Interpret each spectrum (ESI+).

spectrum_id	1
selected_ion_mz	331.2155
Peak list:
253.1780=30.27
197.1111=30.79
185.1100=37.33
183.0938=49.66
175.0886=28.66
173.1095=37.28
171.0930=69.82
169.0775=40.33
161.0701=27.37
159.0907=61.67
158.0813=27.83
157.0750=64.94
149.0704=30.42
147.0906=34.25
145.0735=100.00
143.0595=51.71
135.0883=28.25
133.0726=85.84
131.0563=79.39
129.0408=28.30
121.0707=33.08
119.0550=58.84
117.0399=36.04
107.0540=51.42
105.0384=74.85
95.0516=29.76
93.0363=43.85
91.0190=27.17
Not annotated. RT = 6.0 min

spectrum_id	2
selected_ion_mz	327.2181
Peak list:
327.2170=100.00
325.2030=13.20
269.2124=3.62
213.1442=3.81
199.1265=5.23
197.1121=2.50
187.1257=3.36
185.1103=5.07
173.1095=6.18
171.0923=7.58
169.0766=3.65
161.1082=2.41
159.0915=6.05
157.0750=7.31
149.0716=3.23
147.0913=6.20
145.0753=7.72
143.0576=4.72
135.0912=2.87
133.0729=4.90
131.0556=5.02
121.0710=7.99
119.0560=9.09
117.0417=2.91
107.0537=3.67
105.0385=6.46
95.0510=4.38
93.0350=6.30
By mass alone: 171.0923 C11H11N2+, 169.0766 C11H9N2+, 135.0912 C8H11N2+. RT = 6.1 min

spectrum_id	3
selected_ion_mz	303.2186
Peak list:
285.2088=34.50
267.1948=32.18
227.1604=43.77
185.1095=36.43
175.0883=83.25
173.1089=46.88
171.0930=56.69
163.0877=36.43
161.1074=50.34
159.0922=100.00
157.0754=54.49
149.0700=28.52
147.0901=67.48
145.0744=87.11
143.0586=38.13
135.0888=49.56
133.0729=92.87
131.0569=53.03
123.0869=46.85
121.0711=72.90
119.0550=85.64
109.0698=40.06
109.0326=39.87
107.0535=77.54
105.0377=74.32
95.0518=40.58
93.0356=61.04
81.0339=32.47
By mass alone: 161.1074 C10H13N2+, 81.0339 C5H5O+. RT = 6.1 min

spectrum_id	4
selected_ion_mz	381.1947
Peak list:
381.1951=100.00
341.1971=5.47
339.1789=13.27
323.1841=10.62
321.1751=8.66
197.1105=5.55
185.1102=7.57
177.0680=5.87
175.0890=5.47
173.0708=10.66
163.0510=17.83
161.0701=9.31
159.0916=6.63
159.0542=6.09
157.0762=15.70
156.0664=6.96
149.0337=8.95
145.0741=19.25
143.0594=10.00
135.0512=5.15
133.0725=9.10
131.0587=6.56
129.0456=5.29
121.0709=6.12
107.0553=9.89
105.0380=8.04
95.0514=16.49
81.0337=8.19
By mass alone: 157.0762 C10H9N2+, 81.0337 C5H5O+. RT = 6.1 min

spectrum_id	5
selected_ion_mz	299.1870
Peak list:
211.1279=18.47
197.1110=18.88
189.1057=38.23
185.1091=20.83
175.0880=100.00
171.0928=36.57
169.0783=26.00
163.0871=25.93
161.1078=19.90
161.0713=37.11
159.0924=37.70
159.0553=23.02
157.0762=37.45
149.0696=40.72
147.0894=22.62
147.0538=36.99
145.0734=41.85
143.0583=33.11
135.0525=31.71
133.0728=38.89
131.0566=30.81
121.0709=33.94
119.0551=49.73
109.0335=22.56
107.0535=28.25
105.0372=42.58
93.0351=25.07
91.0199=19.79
By mass alone: 161.1078 C10H13N2+, 157.0762 C10H9N2+. RT = 6.2 min

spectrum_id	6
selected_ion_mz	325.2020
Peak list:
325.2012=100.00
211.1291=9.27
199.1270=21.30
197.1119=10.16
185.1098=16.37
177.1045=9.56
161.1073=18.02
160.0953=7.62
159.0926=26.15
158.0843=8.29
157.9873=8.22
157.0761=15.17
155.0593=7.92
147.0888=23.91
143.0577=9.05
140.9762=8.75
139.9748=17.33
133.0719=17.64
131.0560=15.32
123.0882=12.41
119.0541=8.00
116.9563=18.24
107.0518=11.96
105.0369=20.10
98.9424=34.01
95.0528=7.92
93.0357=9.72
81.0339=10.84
By mass alone: 161.1073 C10H13N2+, 157.0761 C10H9N2+, 81.0339 C5H5O+. RT = 6.2 min

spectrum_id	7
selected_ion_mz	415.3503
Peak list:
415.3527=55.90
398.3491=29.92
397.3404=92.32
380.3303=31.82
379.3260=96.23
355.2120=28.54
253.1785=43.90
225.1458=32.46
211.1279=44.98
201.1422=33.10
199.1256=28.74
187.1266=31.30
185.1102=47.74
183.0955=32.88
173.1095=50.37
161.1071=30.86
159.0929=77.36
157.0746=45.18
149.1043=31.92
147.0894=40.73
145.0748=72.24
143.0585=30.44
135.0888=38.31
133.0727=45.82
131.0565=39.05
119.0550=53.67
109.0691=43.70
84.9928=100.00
By mass alone: 161.1071 C10H13N2+. RT = 6.2 min

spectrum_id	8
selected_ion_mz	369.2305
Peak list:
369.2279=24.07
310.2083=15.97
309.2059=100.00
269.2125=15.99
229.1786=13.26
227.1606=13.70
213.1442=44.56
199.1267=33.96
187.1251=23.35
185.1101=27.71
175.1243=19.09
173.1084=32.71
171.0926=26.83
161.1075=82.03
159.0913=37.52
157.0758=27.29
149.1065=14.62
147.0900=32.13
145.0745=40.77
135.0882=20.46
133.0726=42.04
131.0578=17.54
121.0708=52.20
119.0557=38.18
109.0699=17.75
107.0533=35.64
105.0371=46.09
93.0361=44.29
By mass alone: 161.1075 C10H13N2+, 157.0758 C10H9N2+. RT = 6.3 min

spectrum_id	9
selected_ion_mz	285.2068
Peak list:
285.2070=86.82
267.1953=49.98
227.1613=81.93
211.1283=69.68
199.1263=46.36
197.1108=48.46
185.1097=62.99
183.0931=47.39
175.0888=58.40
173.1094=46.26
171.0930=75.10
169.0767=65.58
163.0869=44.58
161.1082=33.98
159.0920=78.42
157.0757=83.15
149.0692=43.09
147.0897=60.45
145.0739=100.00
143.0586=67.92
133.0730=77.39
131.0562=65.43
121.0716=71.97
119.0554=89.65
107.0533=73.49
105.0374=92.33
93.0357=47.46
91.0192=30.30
Mass differences fit H2O to 267.1953. By mass alone: 157.0757 C10H9N2+. RT = 6.4 min

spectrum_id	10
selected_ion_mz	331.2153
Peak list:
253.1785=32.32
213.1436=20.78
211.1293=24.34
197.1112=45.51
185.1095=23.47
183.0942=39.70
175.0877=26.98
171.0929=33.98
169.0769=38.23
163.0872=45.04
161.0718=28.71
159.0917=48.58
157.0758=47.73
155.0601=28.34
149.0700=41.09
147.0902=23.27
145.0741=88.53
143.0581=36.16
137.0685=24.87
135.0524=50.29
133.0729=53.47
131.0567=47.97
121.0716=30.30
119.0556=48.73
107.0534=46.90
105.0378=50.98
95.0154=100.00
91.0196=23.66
By mass alone: 157.0758 C10H9N2+. RT = 6.4 min

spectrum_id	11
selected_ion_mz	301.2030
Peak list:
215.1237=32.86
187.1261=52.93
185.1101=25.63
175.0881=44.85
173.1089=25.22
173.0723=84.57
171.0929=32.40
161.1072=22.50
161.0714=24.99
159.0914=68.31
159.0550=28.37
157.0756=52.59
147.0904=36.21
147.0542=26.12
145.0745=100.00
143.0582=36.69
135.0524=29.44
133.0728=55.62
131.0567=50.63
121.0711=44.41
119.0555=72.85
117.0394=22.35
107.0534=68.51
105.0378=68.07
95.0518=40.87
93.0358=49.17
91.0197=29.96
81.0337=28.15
By mass alone: 161.1072 C10H13N2+, 157.0756 C10H9N2+, 81.0337 C5H5O+. RT = 6.5 min

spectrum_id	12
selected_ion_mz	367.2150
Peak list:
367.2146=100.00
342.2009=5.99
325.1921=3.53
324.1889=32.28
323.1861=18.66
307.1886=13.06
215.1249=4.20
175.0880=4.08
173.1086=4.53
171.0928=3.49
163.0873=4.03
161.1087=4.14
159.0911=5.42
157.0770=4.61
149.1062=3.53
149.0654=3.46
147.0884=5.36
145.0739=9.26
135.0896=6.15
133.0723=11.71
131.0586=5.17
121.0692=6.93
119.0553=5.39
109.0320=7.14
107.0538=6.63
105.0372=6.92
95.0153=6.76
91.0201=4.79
Not annotated. RT = 6.5 min

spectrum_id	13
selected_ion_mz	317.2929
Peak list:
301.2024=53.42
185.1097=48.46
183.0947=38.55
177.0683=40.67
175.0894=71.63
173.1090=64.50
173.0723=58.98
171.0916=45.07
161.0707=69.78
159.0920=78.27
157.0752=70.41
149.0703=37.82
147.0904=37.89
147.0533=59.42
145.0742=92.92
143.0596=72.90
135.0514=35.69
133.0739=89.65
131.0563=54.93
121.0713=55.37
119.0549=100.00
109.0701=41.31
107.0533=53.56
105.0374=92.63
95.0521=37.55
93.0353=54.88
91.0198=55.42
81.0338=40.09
By mass alone: 81.0338 C5H5O+. RT = 6.6 min

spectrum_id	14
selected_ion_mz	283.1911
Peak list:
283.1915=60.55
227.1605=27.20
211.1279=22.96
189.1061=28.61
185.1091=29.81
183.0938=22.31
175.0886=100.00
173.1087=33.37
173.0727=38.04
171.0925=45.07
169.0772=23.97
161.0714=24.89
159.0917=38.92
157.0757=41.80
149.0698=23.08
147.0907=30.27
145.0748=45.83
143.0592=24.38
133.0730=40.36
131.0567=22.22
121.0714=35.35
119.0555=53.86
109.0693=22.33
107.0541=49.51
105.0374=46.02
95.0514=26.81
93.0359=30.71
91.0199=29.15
By mass alone: 157.0757 C10H9N2+. RT = 6.6 min

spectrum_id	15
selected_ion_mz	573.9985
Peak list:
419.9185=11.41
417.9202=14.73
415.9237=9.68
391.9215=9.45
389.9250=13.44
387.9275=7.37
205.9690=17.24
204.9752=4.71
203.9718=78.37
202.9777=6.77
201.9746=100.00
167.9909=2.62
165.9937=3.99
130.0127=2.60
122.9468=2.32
Reads as inorganic or metal-containing ion. RT = 6.6 min

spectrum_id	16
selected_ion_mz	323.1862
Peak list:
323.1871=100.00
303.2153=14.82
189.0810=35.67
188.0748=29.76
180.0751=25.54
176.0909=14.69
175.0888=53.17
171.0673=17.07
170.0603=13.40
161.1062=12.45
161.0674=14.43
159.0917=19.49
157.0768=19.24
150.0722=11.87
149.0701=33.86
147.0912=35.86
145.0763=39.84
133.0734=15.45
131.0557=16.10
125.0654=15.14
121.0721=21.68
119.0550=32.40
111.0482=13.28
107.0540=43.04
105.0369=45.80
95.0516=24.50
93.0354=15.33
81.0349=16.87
No annotation. RT = 6.7 min

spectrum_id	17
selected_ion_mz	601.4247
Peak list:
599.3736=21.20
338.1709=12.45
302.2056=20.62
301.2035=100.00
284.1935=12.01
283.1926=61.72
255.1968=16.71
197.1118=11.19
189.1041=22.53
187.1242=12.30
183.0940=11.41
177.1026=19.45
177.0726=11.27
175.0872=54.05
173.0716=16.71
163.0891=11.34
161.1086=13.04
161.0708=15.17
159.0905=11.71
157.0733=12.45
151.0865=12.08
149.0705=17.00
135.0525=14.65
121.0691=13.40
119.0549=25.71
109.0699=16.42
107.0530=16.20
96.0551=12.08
By mass alone: 151.0865 C8H11N2O+, 96.0551 C4H6N3+. RT = 6.8 min

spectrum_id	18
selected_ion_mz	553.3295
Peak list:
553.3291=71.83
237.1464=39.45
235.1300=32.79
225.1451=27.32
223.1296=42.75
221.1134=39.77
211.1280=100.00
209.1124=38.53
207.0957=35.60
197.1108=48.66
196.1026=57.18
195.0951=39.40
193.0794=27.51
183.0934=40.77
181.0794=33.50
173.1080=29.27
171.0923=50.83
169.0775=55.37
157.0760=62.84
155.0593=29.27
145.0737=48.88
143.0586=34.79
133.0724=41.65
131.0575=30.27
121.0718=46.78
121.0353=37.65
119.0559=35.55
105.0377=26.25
By mass alone: 171.0923 C11H11N2+, 157.0760 C10H9N2+. RT = 6.8 min

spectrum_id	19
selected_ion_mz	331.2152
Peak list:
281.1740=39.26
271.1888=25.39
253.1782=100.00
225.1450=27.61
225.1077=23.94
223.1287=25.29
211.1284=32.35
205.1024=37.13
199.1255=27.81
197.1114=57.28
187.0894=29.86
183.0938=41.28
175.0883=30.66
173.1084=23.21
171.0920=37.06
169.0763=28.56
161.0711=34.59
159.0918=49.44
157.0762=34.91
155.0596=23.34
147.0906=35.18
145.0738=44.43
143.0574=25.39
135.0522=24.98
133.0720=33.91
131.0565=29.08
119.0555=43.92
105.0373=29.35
By mass alone: 171.0920 C11H11N2+, 157.0762 C10H9N2+. RT = 6.9 min

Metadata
Species: Sarcophyton glaucum
Acquired on: maXis
Preparation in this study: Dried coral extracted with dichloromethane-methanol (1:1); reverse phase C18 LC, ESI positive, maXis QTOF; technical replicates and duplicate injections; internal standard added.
Extract: dichloromethane-methanol (1:1)
Material: soft coral crude extract
Latitude and longitude as deposited: 7.83 N, 134.52 E
Strain: S. glaucum clade D
Method: C18 reverse phase, ESI positive, maXis
Data set: Sarcophyton coral samples from Palau
